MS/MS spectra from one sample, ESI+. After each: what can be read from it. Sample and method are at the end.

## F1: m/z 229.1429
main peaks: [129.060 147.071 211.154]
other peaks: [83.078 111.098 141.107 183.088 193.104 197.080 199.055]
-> The ion is C12H21O4+. A better scan would help confirm this. Much of the strong signal is not assigned to this ion. Retention time: 495 s.

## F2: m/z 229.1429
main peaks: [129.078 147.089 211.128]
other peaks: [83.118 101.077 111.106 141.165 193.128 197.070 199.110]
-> Best ion formula, uncertain: C12H21O4+. A better scan would help confirm this. Much of the strong signal is not assigned to this ion. Retention time: 494 s.

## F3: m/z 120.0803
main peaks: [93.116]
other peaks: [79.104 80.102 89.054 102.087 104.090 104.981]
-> Best ion formula, uncertain: C8H10N+. A better scan would help confirm this. Much of the strong signal is not assigned to this ion. Retention time: 491 s.

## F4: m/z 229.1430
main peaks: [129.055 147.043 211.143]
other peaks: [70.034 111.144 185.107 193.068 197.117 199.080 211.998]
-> Best ion formula, uncertain: C12H21O4+. A better scan would help confirm this. Much of the strong signal is not assigned to this ion. Retention time: 490 s.

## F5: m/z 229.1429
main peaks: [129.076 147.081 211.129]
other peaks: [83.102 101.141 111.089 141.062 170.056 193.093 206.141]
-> Best ion formula, uncertain: C12H21O4+. A better scan would help confirm this. Retention time: 471 s.

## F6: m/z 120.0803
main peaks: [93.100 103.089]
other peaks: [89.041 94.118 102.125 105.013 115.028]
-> Best ion formula, uncertain: C8H10N+. A better scan would help confirm this. Much of the strong signal is not assigned to this ion. Retention time: 487 s.

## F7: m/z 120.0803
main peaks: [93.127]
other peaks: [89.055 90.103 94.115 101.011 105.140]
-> Best ion formula, uncertain: C8H10N+. A better scan would help confirm this. Much of the strong signal is not assigned to this ion. Retention time: 476 s.

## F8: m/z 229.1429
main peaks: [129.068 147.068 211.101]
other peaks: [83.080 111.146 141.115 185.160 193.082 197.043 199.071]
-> Best ion formula, uncertain: C12H21O4+. A better scan would help confirm this. Much of the strong signal is not assigned to this ion. Retention time: 493 s.

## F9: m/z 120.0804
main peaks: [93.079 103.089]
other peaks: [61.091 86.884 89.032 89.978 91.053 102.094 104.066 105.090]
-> Best ion formula, uncertain: C8H10N+. A better scan would help confirm this. Much of the strong signal is not assigned to this ion. Retention time: 495 s.

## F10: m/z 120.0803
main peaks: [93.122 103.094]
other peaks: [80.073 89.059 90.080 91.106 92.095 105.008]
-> Best ion formula, uncertain: C8H10N+. A better scan would help confirm this. Much of the strong signal is not assigned to this ion. Retention time: 494 s.

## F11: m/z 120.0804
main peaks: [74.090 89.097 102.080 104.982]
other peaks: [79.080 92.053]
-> The ion is C8H10N+. A better scan would help confirm this. Much of the strong signal is not assigned to this ion. Retention time: 486 s.

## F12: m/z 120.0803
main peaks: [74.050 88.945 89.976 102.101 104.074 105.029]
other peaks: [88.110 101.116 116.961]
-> Best ion formula, uncertain: C8H10N+. A better scan would help confirm this. Much of the strong signal is not assigned to this ion. Retention time: 471 s.

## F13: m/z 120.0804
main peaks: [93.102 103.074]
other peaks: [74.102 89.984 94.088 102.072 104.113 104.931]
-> Best ion formula, uncertain: C8H10N+. A better scan would help confirm this. Much of the strong signal is not assigned to this ion. Retention time: 489 s.

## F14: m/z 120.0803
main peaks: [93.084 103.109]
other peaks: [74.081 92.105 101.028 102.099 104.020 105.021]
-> Best ion formula, uncertain: C8H10N+. A better scan would help confirm this. Much of the strong signal is not assigned to this ion. Retention time: 483 s.

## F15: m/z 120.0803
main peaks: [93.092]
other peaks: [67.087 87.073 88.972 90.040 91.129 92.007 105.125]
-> Best ion formula, uncertain: C8H10N+. A better scan would help confirm this. Much of the strong signal is not assigned to this ion. Retention time: 493 s.

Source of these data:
Organism or sample type: Homo sapiens
MS platform: LTQ Orbitrap Velos (Thermo Scientific)
Run details: material: maternal plasma
Project: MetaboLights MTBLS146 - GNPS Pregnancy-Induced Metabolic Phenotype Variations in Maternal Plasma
